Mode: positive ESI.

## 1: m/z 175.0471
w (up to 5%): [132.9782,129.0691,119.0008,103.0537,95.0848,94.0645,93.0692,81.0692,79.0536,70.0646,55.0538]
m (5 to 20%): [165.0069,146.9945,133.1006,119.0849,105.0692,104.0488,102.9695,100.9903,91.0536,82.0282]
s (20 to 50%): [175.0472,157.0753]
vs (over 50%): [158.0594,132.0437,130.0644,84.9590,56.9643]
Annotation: The ion is C7H8N2NaO2+. This ion alone may not settle the call. Some main peaks are unassigned, so the spectrum may be mixed. It comes off at 3.9 min.

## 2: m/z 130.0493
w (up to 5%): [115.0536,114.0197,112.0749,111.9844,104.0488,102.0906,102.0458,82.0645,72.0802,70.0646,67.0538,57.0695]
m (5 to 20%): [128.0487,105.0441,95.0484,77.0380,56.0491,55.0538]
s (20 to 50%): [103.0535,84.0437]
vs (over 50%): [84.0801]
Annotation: Losses from the precursor: CH2O2 to 84.0437, C2H2O3 to 56.0491. The ion is C5H8NO3+. It comes off at 3.9 min.

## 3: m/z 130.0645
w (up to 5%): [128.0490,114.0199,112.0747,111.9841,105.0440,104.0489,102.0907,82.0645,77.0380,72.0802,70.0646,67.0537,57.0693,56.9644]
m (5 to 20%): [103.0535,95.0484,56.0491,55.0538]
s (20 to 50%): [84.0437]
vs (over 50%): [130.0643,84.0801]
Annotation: Losses from the precursor: HCN to 103.0535. Ion formula probably C9H8N+. It comes off at 3.9 min.

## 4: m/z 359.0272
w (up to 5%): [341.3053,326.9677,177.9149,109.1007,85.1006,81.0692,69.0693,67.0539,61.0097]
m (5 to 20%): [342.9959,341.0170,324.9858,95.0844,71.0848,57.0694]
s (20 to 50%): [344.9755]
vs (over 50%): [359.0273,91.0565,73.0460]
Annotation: By mass alone: 95.0844 C7H11+, 71.0848 C5H11+, 57.0694 C4H9+. Formula: undetermined. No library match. It comes off at 4.0 min.

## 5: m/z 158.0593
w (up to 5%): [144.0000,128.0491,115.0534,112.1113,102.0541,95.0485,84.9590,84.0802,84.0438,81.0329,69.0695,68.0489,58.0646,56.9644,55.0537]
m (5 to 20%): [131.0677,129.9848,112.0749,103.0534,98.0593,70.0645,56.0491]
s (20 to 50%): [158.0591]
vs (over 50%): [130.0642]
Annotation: Losses from the precursor: CO to 130.0642. Peaks explained: 130.0642 C9H8N+, 115.0534 C9H7+, 103.0534 C8H7+. Ion formula probably C10H8NO+. May be an in-source fragment. Estimated probability 0.82. It comes off at 4.0 min.

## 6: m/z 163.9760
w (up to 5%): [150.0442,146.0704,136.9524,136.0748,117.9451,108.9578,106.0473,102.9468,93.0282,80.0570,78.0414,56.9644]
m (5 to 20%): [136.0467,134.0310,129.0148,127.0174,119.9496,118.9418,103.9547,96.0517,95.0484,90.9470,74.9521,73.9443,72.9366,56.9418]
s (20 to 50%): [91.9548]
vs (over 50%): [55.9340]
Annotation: Likely inorganic or metal-containing ion. Estimated probability 0.80. It comes off at 4.0 min.

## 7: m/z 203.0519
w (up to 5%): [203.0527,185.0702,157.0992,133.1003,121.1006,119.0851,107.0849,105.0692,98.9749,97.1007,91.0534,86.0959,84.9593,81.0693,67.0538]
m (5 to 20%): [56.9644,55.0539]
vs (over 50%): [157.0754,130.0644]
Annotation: Ion formula probably C6H12NaO6+. The call may need more than this one scan. Some main peaks are unassigned, so the spectrum may be mixed. It comes off at 4.0 min.

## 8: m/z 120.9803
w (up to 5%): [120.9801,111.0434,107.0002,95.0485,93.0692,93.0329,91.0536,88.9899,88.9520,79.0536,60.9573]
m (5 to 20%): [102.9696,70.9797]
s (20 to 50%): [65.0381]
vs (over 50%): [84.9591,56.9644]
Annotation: Probably not a sample metabolite as such: calcium adduct ion, CaCH5O4+. Estimated probability 0.56. It comes off at 4.0 min.

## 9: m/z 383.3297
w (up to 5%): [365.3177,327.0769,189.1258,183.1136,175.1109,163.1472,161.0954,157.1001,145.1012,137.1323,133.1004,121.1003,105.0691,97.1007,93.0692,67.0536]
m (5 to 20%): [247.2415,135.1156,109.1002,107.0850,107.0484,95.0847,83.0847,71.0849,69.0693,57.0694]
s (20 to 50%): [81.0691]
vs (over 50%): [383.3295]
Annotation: Losses from the precursor: H2O to 365.3177. Fragment formulas: 135.1156 C10H15+, 109.1002 C8H13+, 95.0847 C7H11+, 81.0691 C6H9+, 71.0849 C5H11+, 57.0694 C4H9+. Tentatively 3,5-cholestadien-7-one, CC(C)CCCC(C)C1CCC2C3C(=O)C=C4C=CCCC4(C)C3CCC12C or a related isomer (C27H42O, [M+H]+). Likely class: Steroids and steroid derivatives. Estimated probability 0.51. It comes off at 4.0 min.
Ranked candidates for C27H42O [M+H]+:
  3,5-cholestadien-7-one, CC(C)CCCC(C)C1CCC2C3C(=O)C=C4C=CCCC4(C)C3CCC12C 0.41
  CC(C)CCCC(C)C1CCC2C3=CC=C4CC(=O)CCC4(C)C3CCC21C 0.20
  CC(C)CCCC(C)C1CCC2C3=CC(=O)C4CC=CCC4(C)C3CCC21C 0.06
  none of these 0.33

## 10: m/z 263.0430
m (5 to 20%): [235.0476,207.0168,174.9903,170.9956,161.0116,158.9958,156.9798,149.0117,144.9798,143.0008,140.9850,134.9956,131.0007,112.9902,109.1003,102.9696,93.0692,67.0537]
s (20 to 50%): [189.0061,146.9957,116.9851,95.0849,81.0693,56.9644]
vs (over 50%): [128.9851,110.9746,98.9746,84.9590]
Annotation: Probably not a sample metabolite as such: calcium adduct ion, CaC8H15O7+. Estimated probability 0.58. It comes off at 4.0 min.

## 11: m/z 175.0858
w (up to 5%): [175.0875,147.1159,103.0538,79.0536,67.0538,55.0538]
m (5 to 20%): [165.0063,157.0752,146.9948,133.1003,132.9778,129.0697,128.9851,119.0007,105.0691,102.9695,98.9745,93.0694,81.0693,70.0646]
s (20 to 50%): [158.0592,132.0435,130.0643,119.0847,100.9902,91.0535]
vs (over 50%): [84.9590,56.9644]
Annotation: Losses from the precursor: NH3 to 158.0592, H2O to 157.0752, CH3NO to 130.0643. Ion formula probably C10H11N2O+. This ion alone may not settle the call. Some main peaks are unassigned, so the spectrum may be mixed. It comes off at 4.0 min.

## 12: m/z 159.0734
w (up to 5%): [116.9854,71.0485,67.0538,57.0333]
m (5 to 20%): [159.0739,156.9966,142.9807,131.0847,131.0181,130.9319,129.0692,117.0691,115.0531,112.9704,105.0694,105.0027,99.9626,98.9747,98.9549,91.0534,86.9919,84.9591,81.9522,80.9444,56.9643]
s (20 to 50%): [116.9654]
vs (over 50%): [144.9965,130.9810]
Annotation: Formula: undetermined. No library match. It comes off at 4.0 min.

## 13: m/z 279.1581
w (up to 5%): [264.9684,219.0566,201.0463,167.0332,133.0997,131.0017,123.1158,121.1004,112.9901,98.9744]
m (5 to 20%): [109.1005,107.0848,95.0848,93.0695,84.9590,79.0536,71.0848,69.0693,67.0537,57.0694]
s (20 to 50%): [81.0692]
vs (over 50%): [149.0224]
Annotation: Ion C16H23O4+, likely [M+H]+ of C16H22O4; structure open. Estimated probability 0.98. It comes off at 4.0 min.
Ranked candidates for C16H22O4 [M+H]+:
  Dibutyl phthalate, CCCCOC(=O)c1ccccc1C(=O)OCCCC 0.30
  Diisobutyl phthalate, CC(C)COC(=O)c1ccccc1C(=O)OCC(C)C 0.06
  none of these 0.64

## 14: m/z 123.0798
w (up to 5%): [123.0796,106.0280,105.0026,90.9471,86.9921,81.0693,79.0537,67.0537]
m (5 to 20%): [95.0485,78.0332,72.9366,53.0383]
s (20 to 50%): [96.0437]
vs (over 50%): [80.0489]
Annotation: Ion formula probably C8H11O+. This ion alone may not settle the call. Some main peaks are unassigned, so the spectrum may be mixed. It comes off at 4.0 min.

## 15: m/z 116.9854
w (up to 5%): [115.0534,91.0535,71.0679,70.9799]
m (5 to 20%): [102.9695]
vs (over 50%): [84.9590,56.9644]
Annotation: Likely inorganic or metal-containing ion. Estimated probability 0.80. It comes off at 4.0 min.

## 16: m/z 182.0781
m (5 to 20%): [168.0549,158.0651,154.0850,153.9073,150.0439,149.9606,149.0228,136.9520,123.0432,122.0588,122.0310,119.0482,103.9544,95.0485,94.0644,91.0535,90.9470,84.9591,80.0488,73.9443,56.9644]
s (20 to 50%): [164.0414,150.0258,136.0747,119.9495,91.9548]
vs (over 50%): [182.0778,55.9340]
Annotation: The ion is C7H13NNaO3+. This ion alone may not settle the call. Some main peaks are unassigned, so the spectrum may be mixed. It comes off at 4.0 min.

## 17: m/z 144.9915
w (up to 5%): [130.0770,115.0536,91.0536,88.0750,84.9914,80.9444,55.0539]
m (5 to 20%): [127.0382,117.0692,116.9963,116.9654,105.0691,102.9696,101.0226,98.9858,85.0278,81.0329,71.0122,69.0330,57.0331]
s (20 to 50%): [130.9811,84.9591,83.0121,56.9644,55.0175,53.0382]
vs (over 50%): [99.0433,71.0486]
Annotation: By mass alone: 83.0121 C4H3O2+, 71.0122 C3H3O2+. Formula: undetermined. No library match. It comes off at 4.0 min.

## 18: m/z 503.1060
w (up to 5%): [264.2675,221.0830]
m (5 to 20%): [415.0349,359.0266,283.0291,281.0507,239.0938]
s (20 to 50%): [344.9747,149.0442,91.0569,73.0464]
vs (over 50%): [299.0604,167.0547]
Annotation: Likely siloxane background ion. Estimated probability 0.95. It comes off at 4.0 min.

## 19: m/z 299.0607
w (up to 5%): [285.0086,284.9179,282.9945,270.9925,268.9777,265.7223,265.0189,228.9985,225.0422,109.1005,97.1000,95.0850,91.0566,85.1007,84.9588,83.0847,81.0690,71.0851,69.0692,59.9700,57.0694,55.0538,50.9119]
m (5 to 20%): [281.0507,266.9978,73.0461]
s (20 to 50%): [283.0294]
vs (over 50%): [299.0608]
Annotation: By mass alone: 95.0850 C7H11+, 81.0690 C6H9+, 71.0851 C5H11+, 69.0692 C5H9+, 57.0694 C4H9+. Formula: undetermined. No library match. It comes off at 4.0 min.

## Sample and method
Source: Homo sapiens
Instrument: Orbitrap Fusion Lumos
Sample metadata: extract: cold ethanol protein precipitation; method: C18 HSS T3, positive mode; material: plasma (NIST SRM 1950)
Title: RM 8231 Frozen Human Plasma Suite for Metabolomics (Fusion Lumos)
